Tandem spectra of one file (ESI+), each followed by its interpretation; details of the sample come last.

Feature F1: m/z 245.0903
strong (>30%): 70.029 [C3H4NO+] 103.054 [C8H7+] 130.064 [C9H8N+] 131.049 [C9H7O+] 146.061 [C9H8NO+ (loss of C4H5NO2)] 148.074 158.060 [C10H8NO+ (loss of C3H5NO2)] 169.017 172.075 [C11H10NO+ (loss of C2H3NO2)] 182.059 [C12H8NO+ (loss of CH5NO2)] 186.054 [C11H8NO2+ (loss of C2H5NO)] 187.026 205.037
medium (5-30%): 95.051 [C6H7O+] 120.081 [C8H10N+] 133.046 139.001 151.006 157.050 175.085 [C10H11N2O+ (loss of C3H2O2)] 185.069 200.070 [C12H10NO2+ (loss of CH3NO)]
ID: Ion formula probably C13H13N2O3+. This scan alone may not settle the call. Estimated probability 0.83. Observed at 3.6 min.

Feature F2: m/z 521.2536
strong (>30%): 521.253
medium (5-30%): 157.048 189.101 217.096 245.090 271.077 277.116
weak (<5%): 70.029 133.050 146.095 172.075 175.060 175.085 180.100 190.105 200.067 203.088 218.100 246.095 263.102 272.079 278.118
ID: Ion formula probably C24H41O12+. This scan alone may not settle the call. Observed at 3.6 min.

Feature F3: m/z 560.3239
strong (>30%): 89.060 [C4H9O2+] 133.085 155.069 [C8H11O3+] 543.297 [C24H47O13+ (loss of NH3)]
medium (5-30%): 87.045 [C4H7O2+] 99.044 [C5H7O2+] 111.043 [C6H7O2+] 125.057 129.054 [C6H9O3+] 137.058 [C8H9O2+] 173.081 [C8H13O4+] 175.093 177.111 195.121 [C8H19O5+] 199.094 239.147 [C10H23O6+] 243.121 [C12H19O5+] 261.131 287.147 305.156 313.068 544.302
ID: C24H50NO13+; most likely C24H46O13 as [M+NH4]+. No structure assigned. This scan alone may not settle the call. Estimated probability 0.88. Observed at 3.7 min.

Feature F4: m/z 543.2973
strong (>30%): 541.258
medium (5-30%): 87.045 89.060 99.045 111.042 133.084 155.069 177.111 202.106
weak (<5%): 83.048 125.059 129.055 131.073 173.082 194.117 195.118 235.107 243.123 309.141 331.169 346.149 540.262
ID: Ion formula probably C24H47O13+. Much of the strong signal is not assigned to this ion. Observed at 3.7 min.

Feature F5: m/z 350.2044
strong (>30%): 145.048 202.106 [C9H16NO4+]
medium (5-30%): 84.081 [C5H10N+] 99.044 [C5H7O2+] 102.092 [C5H12NO+] 115.038 [C5H7O3+] 123.116 [C9H15+] 143.093 146.052 159.062 203.110 216.121 228.121 [C11H18NO4+] 243.144 324.213
weak (<5%): 81.071 [C6H9+] 124.121 140.144 156.101 162.074 205.035 217.125
ID: Tentatively Ile-Ala-Phe, CCC(C)C(N)C(=O)NC(C)C(=O)NC(Cc1ccccc1)C(=O)O or a related isomer (C18H27N3O4, [M+H]+). This scan alone may not settle the call. Estimated probability 0.57. Observed at 3.7 min.
Chance of each structure for C18H27N3O4 [M+H]+: Ile-Ala-Phe, CCC(C)C(N)C(=O)NC(C)C(=O)NC(Cc1ccccc1)C(=O)O 0.57; Leu-Ala-Phe, CC(C)CC(N)C(=O)NC(C)C(=O)NC(Cc1ccccc1)C(=O)O 0.05; none of these 0.38

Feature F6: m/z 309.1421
strong (>30%): 120.080 [C8H10N+]
medium (5-30%): 121.083 130.064 [C9H8N+] 172.074 [C11H10NO+] 175.085 [C10H11N2O+] 194.116 [C11H16NO2+] 200.069 [C12H10NO2+] 235.106 [C12H15N2O3+ (loss of C3H6O2)]
weak (<5%): 88.039 91.054 [C7H7+] 103.054 131.050 135.080 144.080 147.091 157.065 176.089 177.090 182.058 190.085 [C11H12NO2+] 201.072 217.095
ID: Likely CCOC(=O)C(Cc1ccccc1)NC(=O)C(N)CC(=O)O or a close isomer (C15H20N2O5, [M+H]+). Class: Carboxylic acids and derivatives. Estimated probability 0.72. Observed at 3.7 min.
Chance of each structure for C15H20N2O5 [M+H]+: CCOC(=O)C(Cc1ccccc1)NC(=O)C(N)CC(=O)O 0.72; none of these 0.28

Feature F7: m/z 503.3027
strong (>30%): 89.060 [C4H9O2+ from *CCOCCO] 133.085
medium (5-30%): 90.063 134.087 177.111
weak (<5%): 87.045 [C4H7O2+] 107.070 117.092 120.081 123.117 131.072 145.050 159.063 175.093 178.111 194.118 216.123 221.140 235.104 290.151 309.076 503.300
ID: [M+H]+ of C22H46O12, probably undecaethylene glycol, OCCOCCOCCOCCOCCOCCOCCOCCOCCOCCOCCO. Class: Organooxygen compounds. This scan alone may not settle the call. Estimated probability 0.85. Observed at 3.7 min.
Chance of each structure for C22H46O12 [M+H]+: undecaethylene glycol, OCCOCCOCCOCCOCCOCCOCCOCCOCCOCCOCCO 0.85; none of these 0.15

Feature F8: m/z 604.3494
strong (>30%): 89.060 [C4H9O2+] 133.085 155.069 [C8H11O3+] 177.110 587.322 [C26H51O14+ (loss of NH3)]
medium (5-30%): 87.044 [C4H7O2+] 99.044 [C5H7O2+] 111.043 [C6H7O2+] 125.059 [C7H9O2+] 129.054 [C6H9O3+] 131.069 [C6H11O3+] 134.089 173.079 [C8H13O4+] 175.095 [C8H15O4+] 199.095 [C10H15O4+] 243.120 [C19H15+] 261.130 [C19H17O+] 287.147 [C14H23O6+] 305.157 349.184 588.326 604.350 [C26H54NO14+ precursor]
ID: C26H54NO14+; most likely C26H50O14 as [M+NH4]+. No structure assigned. This scan alone may not settle the call. Estimated probability 0.86. Observed at 3.8 min.

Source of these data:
Source given for the study: food metagenome
Mass spectrometer: maXis
Sample: setting: liquid; material: beverage; food category: beverage_nonalcoholic; method: C18 reverse phase UHPLC, ESI positive, Bruker maXis impact HD; extract: ethanol-water (9:1)
Project: GFOP - Food - Beverage - Data set 1
